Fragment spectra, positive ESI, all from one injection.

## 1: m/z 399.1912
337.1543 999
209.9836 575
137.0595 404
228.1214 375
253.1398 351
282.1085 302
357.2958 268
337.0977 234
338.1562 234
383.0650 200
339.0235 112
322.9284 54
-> Tentative composition C22H27N2O5+. Retention time: 228 s.

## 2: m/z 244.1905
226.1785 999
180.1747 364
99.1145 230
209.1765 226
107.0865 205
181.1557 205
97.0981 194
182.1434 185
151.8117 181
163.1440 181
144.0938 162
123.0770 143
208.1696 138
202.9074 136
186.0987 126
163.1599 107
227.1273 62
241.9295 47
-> Likely N-Undecanoylglycine, CCCCCCCCCCC(=O)NCC(=O)O or a close isomer (C13H25NO3, [M+H]+). Retention time: 247 s.
Possible structures for C13H25NO3 [M+H]+ (probability): N-Undecanoylglycine, CCCCCCCCCCC(=O)NCC(=O)O (81%); not listed (19%)
Peak formulas, by exact mass: 226.1785 C13H24NO2+ loss of H2O; 208.1696 C13H22NO+ loss of 2 H2O; 180.1747 C12H22N+ loss of CH2O2 + H2O; 144.0938 C11H12+•; 107.0865 C8H11+

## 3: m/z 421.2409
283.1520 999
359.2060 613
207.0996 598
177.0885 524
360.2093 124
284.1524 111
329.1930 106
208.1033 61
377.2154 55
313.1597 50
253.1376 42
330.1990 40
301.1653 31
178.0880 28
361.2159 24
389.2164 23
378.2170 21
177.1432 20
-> [M+H]+ of C16H32N6O7, probably COCOCN(COC)c1nc(N(COC)COC)nc(N(COC)COC)n1. Class: Organonitrogen compounds. Retention time: 245 s.
Possible structures for C16H32N6O7 [M+H]+ (probability): COCOCN(COC)c1nc(N(COC)COC)nc(N(COC)COC)n1 (74%); not listed (26%)
Peak formulas, by exact mass: 377.2154 C14H29N6O6+ loss of C2H4O; 329.1930 C13H25N6O4+ loss of C3H8O3; 207.0996 C8H11N6O+; 177.0885 C7H9N6+

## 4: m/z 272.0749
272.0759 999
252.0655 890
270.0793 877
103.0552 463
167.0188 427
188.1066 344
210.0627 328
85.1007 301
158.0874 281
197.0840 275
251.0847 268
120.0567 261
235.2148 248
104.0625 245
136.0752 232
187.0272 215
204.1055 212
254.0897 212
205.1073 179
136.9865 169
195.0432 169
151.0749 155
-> By mass alone: 103.0552 C8H7+. Retention time: 249 s.

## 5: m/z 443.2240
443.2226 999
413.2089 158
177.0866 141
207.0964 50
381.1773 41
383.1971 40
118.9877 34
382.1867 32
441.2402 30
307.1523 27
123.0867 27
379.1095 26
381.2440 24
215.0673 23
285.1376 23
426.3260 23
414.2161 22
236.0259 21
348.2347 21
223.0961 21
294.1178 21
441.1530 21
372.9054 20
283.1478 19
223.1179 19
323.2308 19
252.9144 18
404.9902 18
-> C16H32N6NaO7+; most likely C16H32N6O7 as [M+Na]+. No structure assigned. Class: Organonitrogen compounds. This scan alone may not settle the call. Retention time: 244 s.
Possible structures for C16H32N6O7 [M+Na]+ (probability): COCOCN(COC)c1nc(N(COC)COC)nc(N(COC)COC)n1 (22%); COCN(COC)c1nc(N(COC)COC)nc(N(COC)COCCO)n1 (in silico) (10%); not listed (68%)
Peak formulas, by exact mass: 443.2226 C16H32N6NaO7+ (precursor); 413.2089 C15H30N6NaO6+ loss of CH2O; 323.2308 C13H31N4O5+; 294.1178 C10H17N5NaO4+

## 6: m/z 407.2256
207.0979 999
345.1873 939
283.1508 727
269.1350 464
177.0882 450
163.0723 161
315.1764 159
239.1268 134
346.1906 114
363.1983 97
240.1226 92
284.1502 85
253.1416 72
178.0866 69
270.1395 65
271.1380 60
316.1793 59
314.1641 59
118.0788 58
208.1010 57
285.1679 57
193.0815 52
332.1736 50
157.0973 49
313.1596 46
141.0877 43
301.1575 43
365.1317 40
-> Tentative composition C15H31N6O7+. Retention time: 217 s.
Possible structures for C15H30N6O7 [M+H]+ (probability): COCOCN(COC)c1nc(N(CO)COC)nc(N(COC)COC)n1 (26%); not listed (74%)
Peak formulas, by exact mass: 363.1983 C13H27N6O6+ loss of C2H4O; 345.1873 C13H25N6O5+ loss of C2H6O2; 315.1764 C12H23N6O4+ loss of C3H8O3; 285.1679 C11H21N6O3+; 283.1508 C10H23N2O7+; 269.1350 C9H21N2O7+; 240.1226 C12H18NO4+; 193.0815 C6H13N2O5+; 178.0866 C10H12NO2+; 177.0882 C7H9N6+; 157.0973 C7H13N2O2+

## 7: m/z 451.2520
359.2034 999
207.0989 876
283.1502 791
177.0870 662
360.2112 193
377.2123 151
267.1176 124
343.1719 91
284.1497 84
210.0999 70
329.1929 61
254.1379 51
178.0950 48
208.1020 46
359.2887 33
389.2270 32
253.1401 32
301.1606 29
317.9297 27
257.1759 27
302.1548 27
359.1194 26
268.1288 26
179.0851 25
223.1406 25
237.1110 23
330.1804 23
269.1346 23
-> Tentative composition C17H35N6O8+. Retention time: 248 s.
Possible structures for C17H34N6O8 [M+H]+ (probability): COCOCN(COC)c1nc(N(COC)COC)nc(N(COC)COCOC)n1 (17%); not listed (83%)
Peak formulas, by exact mass: 377.2123 C14H29N6O6+ loss of C3H6O2; 359.2034 C14H27N6O5+ loss of C3H8O3; 284.1497 C14H22NO5+; 283.1502 C10H23N2O7+; 267.1176 C9H19N2O7+; 254.1379 C13H20NO4+; 207.0989 C8H11N6O+

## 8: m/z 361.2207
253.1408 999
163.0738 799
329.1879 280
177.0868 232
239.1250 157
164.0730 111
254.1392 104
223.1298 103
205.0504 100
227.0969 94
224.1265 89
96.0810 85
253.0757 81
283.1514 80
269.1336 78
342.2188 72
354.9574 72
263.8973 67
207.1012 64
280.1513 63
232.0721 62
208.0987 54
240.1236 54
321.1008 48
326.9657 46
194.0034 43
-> Tentative composition C14H29N6O5+. This scan alone may not settle the call. Retention time: 222 s.
Peak formulas, by exact mass: 283.1514 C11H19N6O3+ loss of C3H10O2; 253.1408 C12H19N3O3+•; 239.1250 C11H17N3O3+•; 223.1298 C8H19N2O5+; 177.0868 C6H13N2O4+; 163.0738 C8H9N3O+•; 96.0810 C6H10N+

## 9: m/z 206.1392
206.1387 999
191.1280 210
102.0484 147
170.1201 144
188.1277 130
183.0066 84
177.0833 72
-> Ion formula C9H20NO4+; adduct and structure open. Retention time: 217 s.

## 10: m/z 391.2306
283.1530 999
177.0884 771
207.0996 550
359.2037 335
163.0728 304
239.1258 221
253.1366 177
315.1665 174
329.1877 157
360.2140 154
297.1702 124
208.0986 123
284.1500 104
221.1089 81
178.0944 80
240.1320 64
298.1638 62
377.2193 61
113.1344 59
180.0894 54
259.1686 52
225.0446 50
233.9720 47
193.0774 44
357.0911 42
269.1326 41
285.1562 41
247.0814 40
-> Tentatively Hexa(methoxymethyl)melamine, COCN(COC)c1nc(N(COC)COC)nc(N(COC)COC)n1 (C15H30N6O6, [M+H]+). Retention time: 226 s.
Possible structures for C15H30N6O6 [M+H]+ (probability): Hexa(methoxymethyl)melamine, COCN(COC)c1nc(N(COC)COC)nc(N(COC)COC)n1 (54%); not listed (46%)
Peak formulas, by exact mass: 359.2037 C14H27N6O5+ loss of CH4O; 315.1665 C13H23N4O5+ loss of C2H8N2O; 297.1702 C14H23N3O4+•; 283.1530 C13H21N3O4+•; 239.1258 C11H17N3O3+•; 207.0996 C8H11N6O+; 177.0884 C7H9N6+; 163.0728 C6H7N6+

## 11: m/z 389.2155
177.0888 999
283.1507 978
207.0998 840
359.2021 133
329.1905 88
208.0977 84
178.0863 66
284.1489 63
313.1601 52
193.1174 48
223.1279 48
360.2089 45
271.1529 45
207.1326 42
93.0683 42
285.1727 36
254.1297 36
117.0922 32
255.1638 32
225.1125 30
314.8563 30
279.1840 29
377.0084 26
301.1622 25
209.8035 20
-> C15H29N6O6+; most likely C15H28N6O6 as [M+H]+. No structure assigned. Retention time: 244 s.
Possible structures for C15H28N6O6 [M+H]+ (probability): COCN(COC)c1nc(N(COC)COC)nc(N2COC(C)OC2)n1 (9%); COCN(CC=O)c1nc(N(COC)COC)nc(N(COC)COC)n1 (6%); not listed (85%)
Peak formulas, by exact mass: 359.2021 C14H27N6O5+ loss of CH2O; 313.1601 C12H21N6O4+ loss of C3H8O2; 283.1507 C11H19N6O3+; 223.1279 C8H19N2O5+; 208.0977 C11H14NO3+; 193.1174 C7H17N2O4+; 178.0863 C10H12NO2+; 177.0888 C7H9N6+

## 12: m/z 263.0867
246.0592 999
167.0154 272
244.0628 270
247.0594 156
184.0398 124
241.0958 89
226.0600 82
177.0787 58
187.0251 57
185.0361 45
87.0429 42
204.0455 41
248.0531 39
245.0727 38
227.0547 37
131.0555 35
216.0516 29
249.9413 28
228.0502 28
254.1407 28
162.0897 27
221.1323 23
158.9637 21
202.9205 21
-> [M+NH4]+ of C10H12FNO3S, probably 4-(2-acetamidoethyl)benzenesulfonyl fluoride, CC(=O)NCCc1ccc(S(=O)(=O)F)cc1. Class: Benzene and substituted derivatives. Retention time: 215 s.
Possible structures for C10H12FNO3S [M+NH4]+ (probability): 4-(2-acetamidoethyl)benzenesulfonyl fluoride, CC(=O)NCCc1ccc(S(=O)(=O)F)cc1 (72%); not listed (28%)
Peak formulas, by exact mass: 246.0592 C10H13FNO3S+ loss of NH3; 185.0361 C7H6FN2O3+ loss of C3H10S; 184.0398 C8H7FNO3+ loss of C2H9NS; 167.0154 C8H7O2S+ loss of C2H9FN2O; 87.0429 C4H7O2+

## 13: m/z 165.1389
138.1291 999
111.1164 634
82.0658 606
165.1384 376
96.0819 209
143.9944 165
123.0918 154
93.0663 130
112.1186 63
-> Ion formula C10H17N2+; adduct and structure open. This scan alone may not settle the call. Retention time: 251 s.

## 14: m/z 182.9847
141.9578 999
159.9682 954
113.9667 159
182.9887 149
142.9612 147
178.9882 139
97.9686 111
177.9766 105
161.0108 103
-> Likely inorganic or metal-containing ion. Retention time: 238 s.

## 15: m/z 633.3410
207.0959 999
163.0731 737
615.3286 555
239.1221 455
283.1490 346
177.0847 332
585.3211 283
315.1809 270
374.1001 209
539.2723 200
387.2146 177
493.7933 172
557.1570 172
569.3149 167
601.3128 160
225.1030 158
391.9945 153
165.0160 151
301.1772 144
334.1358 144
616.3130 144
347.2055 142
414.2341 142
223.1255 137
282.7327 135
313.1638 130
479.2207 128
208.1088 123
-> Neutral losses: NH3 to 616.3130, H2O to 615.3286, CH4O to 601.3128. Retention time: 247 s.

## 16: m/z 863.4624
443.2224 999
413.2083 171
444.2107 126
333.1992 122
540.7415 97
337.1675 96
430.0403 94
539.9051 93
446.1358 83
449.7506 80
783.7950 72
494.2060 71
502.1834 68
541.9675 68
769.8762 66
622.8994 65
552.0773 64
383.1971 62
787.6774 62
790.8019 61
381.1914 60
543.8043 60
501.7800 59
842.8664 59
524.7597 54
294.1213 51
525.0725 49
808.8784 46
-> Tentatively COCOCN(COC)c1nc(N(COC)COC)nc(N(COC)COC)n1 (C16H32N6O7, [2M+Na]+). This ion alone may not settle the call. Retention time: 244 s.

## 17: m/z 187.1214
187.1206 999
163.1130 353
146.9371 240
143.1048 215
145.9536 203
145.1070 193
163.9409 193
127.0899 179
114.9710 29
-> Tentative composition C10H16N2Na+. This ion alone may not settle the call. Retention time: 248 s.

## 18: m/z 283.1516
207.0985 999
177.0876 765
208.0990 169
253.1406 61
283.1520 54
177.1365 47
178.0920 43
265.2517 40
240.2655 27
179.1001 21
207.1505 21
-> Tentative composition C11H19N6O3+. May be an in-source fragment. Retention time: 234 s.
Peak formulas, by exact mass: 283.1520 C11H19N6O3+ (precursor); 253.1406 C10H17N6O2+ loss of CH2O; 207.0985 C8H11N6O+ loss of C3H8O2; 177.0876 C7H9N6+

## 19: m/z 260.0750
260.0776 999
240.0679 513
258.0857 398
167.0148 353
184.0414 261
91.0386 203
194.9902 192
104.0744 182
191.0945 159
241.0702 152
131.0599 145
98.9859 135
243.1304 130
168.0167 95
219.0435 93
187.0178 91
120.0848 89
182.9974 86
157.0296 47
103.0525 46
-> Neutral losses: HF to 240.0679. By mass alone: 91.0386 C3H7O3+. Retention time: 231 s.

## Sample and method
Source: Homo sapiens
MS platform: maXis
Preparation in this study: Saliva extracted with methanol-water (4:1); reverse-phase C18 LC-MS/MS, positive electrospray ionisation, maXis QTOF; features processed with MZmine2 and GNPS.
Material: saliva
Dentition stage: Mixed
Method: C18 reverse phase, ESI positive, maXis
Clinical group: healthy, caries free
Extract: methanol-water (4:1)
Project: Children Saliva
Tags: Saliva Childhood Caries Health
Repository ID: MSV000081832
